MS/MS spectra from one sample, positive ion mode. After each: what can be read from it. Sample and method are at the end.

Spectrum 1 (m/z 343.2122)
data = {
    81.0337: (8, "C5H5O+"),
    81.0701: (7, "C6H9+"),
    83.0493: (8, "C5H7O+"),
    93.0698: (10, "C7H9+"),
    95.0493: (7, "C6H7O+"),
    95.0855: (10, "C7H11+"),
    97.0648: (6, "C6H9O+"),
    99.0442: (11, "C5H7O2+"),
    105.0702: (6, "C8H9+"),
    107.0855: (13, "C8H11+"),
    109.0649: (13, "C7H9O+"),
    119.0857: (6, "C9H11+"),
    123.0805: 7,
    125.0964: 9,
    133.1010: (7, "C10H13+"),
    135.0806: 7,
    140.0469: 9,
    145.1013: (7, "C11H13+"),
    149.0963: (7, "C10H13O+"),
    155.0708: (7, "C8H11O3+"),
    157.1011: (7, "C12H13+"),
    181.0496: (100, "C9H9O4+")
}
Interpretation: Best ion formula, uncertain: C18H31O6+. RT = 216 s

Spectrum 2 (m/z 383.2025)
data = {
    80.0234: 12,
    83.0493: (8, "C5H7O+"),
    93.0700: (9, "C7H9+"),
    97.0649: (12, "C6H9O+"),
    99.0440: (10, "C5H7O2+"),
    101.0598: (7, "C5H9O2+"),
    109.0648: (7, "C7H9O+"),
    111.0804: (7, "C7H11O+"),
    121.0650: (7, "C8H9O+"),
    123.0417: (100, "C5H8NaO2+"),
    123.0804: 6,
    125.0960: 8,
    135.0806: 6,
    139.0754: (11, "C8H11O2+"),
    167.0686: (21, "C7H12NaO3+"),
    291.1020: 7,
    337.1071: 9,
    351.1241: 7,
    353.1024: 8,
    365.1938: (9, "C18H30NaO6+"),
    368.1265: 7,
    383.2029: (49, "C18H32NaO7+ (precursor)")
}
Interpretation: Best ion formula, uncertain: C18H32NaO7+. Another ion of the same compound would help confirm this. RT = 217 s

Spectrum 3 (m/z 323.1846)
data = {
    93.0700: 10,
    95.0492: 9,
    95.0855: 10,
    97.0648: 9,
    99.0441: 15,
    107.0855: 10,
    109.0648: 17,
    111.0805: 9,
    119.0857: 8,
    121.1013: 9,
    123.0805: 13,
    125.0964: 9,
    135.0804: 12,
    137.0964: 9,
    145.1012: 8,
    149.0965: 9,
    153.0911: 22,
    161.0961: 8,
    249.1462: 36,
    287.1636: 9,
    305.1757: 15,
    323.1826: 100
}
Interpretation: Neutral losses: 2 H2O to 287.1636. Fragments with one fitting formula: 149.0965 C10H13O+, 145.1012 C11H13+, 137.0964 C9H13O+, 119.0857 C9H11+, 111.0805 C7H11O+, 109.0648 C7H9O+, 107.0855 C8H11+, 99.0441 C5H7O2+, 97.0648 C6H9O+, 95.0855 C7H11+, 95.0492 C6H7O+, 93.0700 C7H9+. RT = 218 s

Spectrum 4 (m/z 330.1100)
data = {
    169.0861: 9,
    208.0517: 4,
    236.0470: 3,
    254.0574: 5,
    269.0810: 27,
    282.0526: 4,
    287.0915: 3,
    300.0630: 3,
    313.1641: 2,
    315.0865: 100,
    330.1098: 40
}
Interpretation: Reads as metal adduct ion. RT = 219 s

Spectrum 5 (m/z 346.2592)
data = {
    81.0700: (18, "C6H9+"),
    83.0857: (23, "C6H11+"),
    95.0857: (22, "C7H11+"),
    99.0440: (49, "C5H7O2+"),
    107.0856: (33, "C8H11+"),
    109.0649: (17, "C7H9O+"),
    123.0804: 60,
    125.0595: (36, "C7H9O2+"),
    125.0961: 39,
    127.1117: (40, "C8H15O+"),
    133.1012: (18, "C10H13+"),
    151.0755: (36, "C9H11O2+"),
    155.1068: (49, "C9H15O2+"),
    165.1281: (25, "C11H17O+"),
    189.1275: (66, "C13H17O+"),
    193.1592: 21,
    211.1689: (32, "C13H23O2+"),
    257.1908: (23, "C18H25O+"),
    275.2009: (55, "C18H27O2+"),
    293.2107: (69, "C18H29O3+"),
    311.2218: (100, "C18H31O4+"),
    314.1109: 21
}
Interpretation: Likely formula C18H32O5 ([M+NH4]+, ion C18H36NO5+). RT = 221 s

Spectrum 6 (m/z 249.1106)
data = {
    93.0699: (14, "C7H9+"),
    99.0440: (17, "C5H7O2+"),
    105.0699: (18, "C8H9+"),
    107.0855: (20, "C8H11+"),
    109.0648: (17, "C7H9O+"),
    119.0856: (20, "C9H11+"),
    121.0649: (17, "C8H9O+"),
    121.1012: 18,
    131.0856: (25, "C10H11+"),
    133.1012: (16, "C10H13+"),
    135.0803: 13,
    145.1012: (30, "C11H13+"),
    147.1168: (24, "C11H15+"),
    159.0806: (14, "C11H11O+"),
    161.0961: (13, "C11H13O+"),
    163.1118: (25, "C11H15O+"),
    171.1168: 23,
    173.0962: (16, "C12H13O+"),
    189.1274: 32,
    191.1067: (27, "C12H15O2+"),
    231.1380: 24,
    249.1105: (100, "C12H18NaO4+ (precursor)")
}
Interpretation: Likely formula C12H18O4 ([M+Na]+, ion C12H18NaO4+). Another ion of the same compound would help confirm this. RT = 223 s

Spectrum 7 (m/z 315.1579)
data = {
    93.0699: (28, "C7H9+"),
    95.0492: (23, "C6H7O+"),
    107.0858: (34, "C8H11+"),
    109.0648: (26, "C7H9O+"),
    109.1012: (28, "C8H13+"),
    111.0805: (26, "C7H11O+"),
    119.0855: (25, "C9H11+"),
    123.0806: 23,
    133.1009: (32, "C10H13+"),
    143.0858: (24, "C11H11+"),
    145.1012: (30, "C11H13+"),
    147.1168: (26, "C11H15+"),
    149.0953: (31, "C10H13O+"),
    157.1016: (28, "C12H13+"),
    159.1166: (24, "C12H15+"),
    161.0600: (33, "C10H9O2+"),
    195.0808: (27, "C14H11O+"),
    197.1321: (27, "C15H17+"),
    255.1020: (37, "C16H15O3+"),
    257.1544: (23, "C17H21O2+"),
    283.0963: 100,
    315.1587: (29, "C19H23O4+ (precursor)")
}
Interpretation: Composition C19H23O4+; not identified further. May be an in-source fragment. RT = 223 s

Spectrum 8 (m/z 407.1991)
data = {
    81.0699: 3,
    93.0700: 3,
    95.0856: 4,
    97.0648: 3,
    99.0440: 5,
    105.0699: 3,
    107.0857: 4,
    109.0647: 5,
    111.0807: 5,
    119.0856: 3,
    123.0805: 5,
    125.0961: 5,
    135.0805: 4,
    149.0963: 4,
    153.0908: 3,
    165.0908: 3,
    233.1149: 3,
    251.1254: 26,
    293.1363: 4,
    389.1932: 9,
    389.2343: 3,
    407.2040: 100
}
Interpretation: Fragments with one fitting formula: 149.0963 C10H13O+, 119.0856 C9H11+, 111.0807 C7H11O+, 109.0647 C7H9O+, 107.0857 C8H11+, 105.0699 C8H9+, 99.0440 C5H7O2+, 97.0648 C6H9O+, 95.0856 C7H11+, 93.0700 C7H9+, 81.0699 C6H9+. RT = 224 s

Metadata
Study organism: Homo sapiens
MS platform: Q Exactive
Study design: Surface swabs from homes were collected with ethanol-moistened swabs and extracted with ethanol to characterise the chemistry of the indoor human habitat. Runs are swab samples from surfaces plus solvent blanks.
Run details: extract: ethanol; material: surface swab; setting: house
Data set: Homechem LCMS data
Keywords: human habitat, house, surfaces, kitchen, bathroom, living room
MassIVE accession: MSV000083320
